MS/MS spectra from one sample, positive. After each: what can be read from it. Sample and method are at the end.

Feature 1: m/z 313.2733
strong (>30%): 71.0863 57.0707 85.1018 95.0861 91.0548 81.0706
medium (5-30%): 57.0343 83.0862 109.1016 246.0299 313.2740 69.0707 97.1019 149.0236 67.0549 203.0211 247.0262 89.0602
Low-mass fragments fit 109.1016 C8H13+, 97.1019 C7H13+, 95.0861 C7H11+, 91.0548 C7H7+, 89.0602 C4H9O2+, 85.1018 C6H13+, 83.0862 C6H11+, 81.0706 C6H9+, 71.0863 C5H11+, 69.0707 C5H9+, 67.0549 C5H7+, 57.0343 C3H5O+. No formula scored well. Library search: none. Retention 1911 s.

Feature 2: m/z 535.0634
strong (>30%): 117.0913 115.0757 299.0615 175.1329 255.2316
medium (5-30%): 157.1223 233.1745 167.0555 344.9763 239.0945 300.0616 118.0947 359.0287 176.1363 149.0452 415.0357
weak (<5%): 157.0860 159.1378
Low-mass fragments fit 149.0452 C5H9O5+, 117.0913 C6H13O2+, 115.0757 C6H11O2+. No formula scored well. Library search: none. Retention 1911 s.

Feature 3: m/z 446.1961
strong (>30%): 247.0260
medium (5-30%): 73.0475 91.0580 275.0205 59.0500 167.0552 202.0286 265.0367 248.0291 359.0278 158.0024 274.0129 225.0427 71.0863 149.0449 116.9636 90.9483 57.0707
Low-mass fragments fit 71.0863 C5H11+, 59.0500 C3H7O+, 57.0707 C4H9+. No formula scored well. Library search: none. Retention 1911 s.

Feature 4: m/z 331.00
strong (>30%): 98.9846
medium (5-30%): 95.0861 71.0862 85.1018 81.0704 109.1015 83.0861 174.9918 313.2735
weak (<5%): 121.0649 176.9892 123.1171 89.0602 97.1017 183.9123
Low-mass fragments fit 109.1015 C8H13+, 95.0861 C7H11+, 85.1018 C6H13+, 83.0861 C6H11+, 81.0704 C6H9+, 71.0862 C5H11+. No formula scored well. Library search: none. Retention 1911 s.

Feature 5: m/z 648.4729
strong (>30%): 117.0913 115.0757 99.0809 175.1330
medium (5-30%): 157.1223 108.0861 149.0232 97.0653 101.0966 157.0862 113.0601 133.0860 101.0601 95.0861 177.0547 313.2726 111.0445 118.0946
Low-mass fragments fit 157.0862 C8H13O3+, 117.0913 C6H13O2+, 115.0757 C6H11O2+, 113.0601 C6H9O2+, 111.0445 C6H7O2+, 101.0966 C6H13O+, 101.0601 C5H9O2+, 99.0809 C6H11O+, 97.0653 C6H9O+, 95.0861 C7H11+. No formula scored well. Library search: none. Retention 1911 s.

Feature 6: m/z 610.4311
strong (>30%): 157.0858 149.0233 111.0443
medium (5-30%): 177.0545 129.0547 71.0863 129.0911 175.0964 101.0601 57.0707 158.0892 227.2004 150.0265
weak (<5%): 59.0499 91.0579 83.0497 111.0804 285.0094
Low-mass fragments fit 111.0443 C6H7O2+, 101.0601 C5H9O2+, 71.0863 C5H11+, 57.0707 C4H9+. No formula scored well. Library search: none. Retention 1912 s.

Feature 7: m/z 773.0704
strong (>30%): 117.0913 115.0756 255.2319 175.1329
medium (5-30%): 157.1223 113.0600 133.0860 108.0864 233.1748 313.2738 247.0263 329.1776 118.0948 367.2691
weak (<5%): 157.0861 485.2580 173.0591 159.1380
Low-mass fragments fit 117.0913 C6H13O2+, 115.0756 C6H11O2+, 113.0600 C6H9O2+. No formula scored well. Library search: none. Retention 1912 s.

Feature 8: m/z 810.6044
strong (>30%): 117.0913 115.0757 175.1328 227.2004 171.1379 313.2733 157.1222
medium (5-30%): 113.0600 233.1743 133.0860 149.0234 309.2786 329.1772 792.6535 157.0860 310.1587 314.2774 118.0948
Low-mass fragments fit 117.0913 C6H13O2+, 115.0757 C6H11O2+, 113.0600 C6H9O2+. No formula scored well. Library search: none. Retention 1912 s.

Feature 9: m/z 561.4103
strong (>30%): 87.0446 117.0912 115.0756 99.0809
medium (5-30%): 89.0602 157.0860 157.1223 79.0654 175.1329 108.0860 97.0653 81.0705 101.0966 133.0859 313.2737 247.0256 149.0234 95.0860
Low-mass fragments fit 117.0912 C6H13O2+, 115.0756 C6H11O2+, 101.0966 C6H13O+, 99.0809 C6H11O+, 97.0653 C6H9O+, 95.0860 C7H11+, 89.0602 C4H9O2+, 87.0446 C4H7O2+, 81.0705 C6H9+. No formula scored well. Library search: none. Retention 1912 s.

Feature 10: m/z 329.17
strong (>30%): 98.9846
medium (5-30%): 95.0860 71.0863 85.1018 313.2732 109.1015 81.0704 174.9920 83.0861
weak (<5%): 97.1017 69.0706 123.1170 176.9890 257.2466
Low-mass fragments fit 109.1015 C8H13+, 95.0860 C7H11+, 85.1018 C6H13+, 83.0861 C6H11+, 81.0704 C6H9+, 71.0863 C5H11+. No formula scored well. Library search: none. Retention 1913 s.

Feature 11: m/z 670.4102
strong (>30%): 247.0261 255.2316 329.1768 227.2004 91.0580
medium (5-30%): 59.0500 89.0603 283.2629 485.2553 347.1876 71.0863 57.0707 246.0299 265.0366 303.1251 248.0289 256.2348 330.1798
Low-mass fragments fit 89.0603 C4H9O2+, 71.0863 C5H11+, 59.0500 C3H7O+, 57.0707 C4H9+. No formula scored well. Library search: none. Retention 1913 s.

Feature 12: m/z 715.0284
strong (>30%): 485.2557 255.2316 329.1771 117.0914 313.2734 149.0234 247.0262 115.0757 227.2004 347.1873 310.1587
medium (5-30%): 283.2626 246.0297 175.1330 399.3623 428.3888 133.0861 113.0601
Low-mass fragments fit 117.0914 C6H13O2+, 115.0757 C6H11O2+, 113.0601 C6H9O2+. No formula scored well. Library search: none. Retention 1914 s.

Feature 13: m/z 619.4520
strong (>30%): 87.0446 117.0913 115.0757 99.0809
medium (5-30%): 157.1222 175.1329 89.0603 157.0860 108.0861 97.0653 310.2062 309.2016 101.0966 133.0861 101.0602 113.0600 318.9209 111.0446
Low-mass fragments fit 117.0913 C6H13O2+, 115.0757 C6H11O2+, 113.0600 C6H9O2+, 111.0446 C6H7O2+, 101.0966 C6H13O+, 101.0602 C5H9O2+, 99.0809 C6H11O+, 97.0653 C6H9O+, 89.0603 C4H9O2+, 87.0446 C4H7O2+. No formula scored well. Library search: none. Retention 1914 s.

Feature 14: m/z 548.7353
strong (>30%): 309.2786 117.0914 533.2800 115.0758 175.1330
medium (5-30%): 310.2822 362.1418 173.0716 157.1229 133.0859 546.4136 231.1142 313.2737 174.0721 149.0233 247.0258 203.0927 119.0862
Low-mass fragments fit 157.1229 C9H17O2+, 119.0862 C9H11+, 117.0914 C6H13O2+, 115.0758 C6H11O2+. No formula scored well. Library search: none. Retention 1914 s.

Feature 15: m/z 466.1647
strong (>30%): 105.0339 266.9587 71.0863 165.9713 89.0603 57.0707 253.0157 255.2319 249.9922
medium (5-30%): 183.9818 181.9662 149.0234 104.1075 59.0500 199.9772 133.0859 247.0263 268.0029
Low-mass fragments fit 104.1075 C5H14NO+, 89.0603 C4H9O2+, 71.0863 C5H11+. No formula scored well. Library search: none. Retention 1915 s.

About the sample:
Source: Theonella swinhoei
Acquired on: Q Exactive
Strain: yellow chemotype
Material: whole sponge
Title: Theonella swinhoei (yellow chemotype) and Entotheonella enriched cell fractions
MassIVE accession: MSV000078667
